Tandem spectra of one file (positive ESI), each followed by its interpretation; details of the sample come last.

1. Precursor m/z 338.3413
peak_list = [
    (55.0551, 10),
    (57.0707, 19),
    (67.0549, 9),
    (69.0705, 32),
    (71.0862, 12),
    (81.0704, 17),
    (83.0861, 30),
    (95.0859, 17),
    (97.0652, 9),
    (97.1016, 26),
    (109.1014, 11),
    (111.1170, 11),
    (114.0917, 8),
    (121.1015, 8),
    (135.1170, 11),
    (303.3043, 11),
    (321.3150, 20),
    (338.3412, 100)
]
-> Likely formula C22H43NO ([M+H]+, ion C22H44NO+). Confidence 0.94. Retention time: 1122 s.
Peak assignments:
55.0551 C4H7+
57.0707 C4H9+
67.0549 C5H7+
69.0705 C5H9+
71.0862 C5H11+
81.0704 C6H9+
83.0861 C6H11+
95.0859 C7H11+
97.0652 C6H9O+
97.1016 C7H13+
109.1014 C8H13+
111.1170 C8H15+
114.0917 C6H12NO+
121.1015 C9H13+
135.1170 C10H15+
321.3150 C22H41O+ loss of NH3
338.3412 C22H44NO+ (precursor)

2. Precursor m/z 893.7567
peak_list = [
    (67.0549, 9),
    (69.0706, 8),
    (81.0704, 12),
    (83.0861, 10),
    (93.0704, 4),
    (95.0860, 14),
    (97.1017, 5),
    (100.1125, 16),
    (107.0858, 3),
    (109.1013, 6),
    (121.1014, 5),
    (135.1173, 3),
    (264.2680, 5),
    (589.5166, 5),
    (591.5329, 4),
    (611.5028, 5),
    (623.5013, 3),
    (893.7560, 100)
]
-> The ion is C56H102NaO6+. Class: Glycerolipids. Confidence 0.94. Retention time: 1122 s.
Peak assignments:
67.0549 C5H7+
69.0706 C5H9+
81.0704 C6H9+
83.0861 C6H11+
93.0704 C7H9+
95.0860 C7H11+
97.1017 C7H13+
107.0858 C8H11+
109.1013 C8H13+
121.1014 C9H13+
135.1173 C10H15+
589.5166 C36H70NaO4+
591.5329 C36H72NaO4+
623.5013 C39H68NaO4+
893.7560 C56H102NaO6+ (precursor)

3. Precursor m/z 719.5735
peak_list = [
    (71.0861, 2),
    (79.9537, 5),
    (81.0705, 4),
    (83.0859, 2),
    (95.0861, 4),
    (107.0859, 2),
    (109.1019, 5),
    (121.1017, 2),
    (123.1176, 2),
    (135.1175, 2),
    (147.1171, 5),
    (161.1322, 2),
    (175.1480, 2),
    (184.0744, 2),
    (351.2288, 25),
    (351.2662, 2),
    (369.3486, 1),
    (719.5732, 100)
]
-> The ion is C49H76NaO2+. Retention time: 1123 s.

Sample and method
Organism: Homo sapiens
Instrument: Q-Exactive MS
Study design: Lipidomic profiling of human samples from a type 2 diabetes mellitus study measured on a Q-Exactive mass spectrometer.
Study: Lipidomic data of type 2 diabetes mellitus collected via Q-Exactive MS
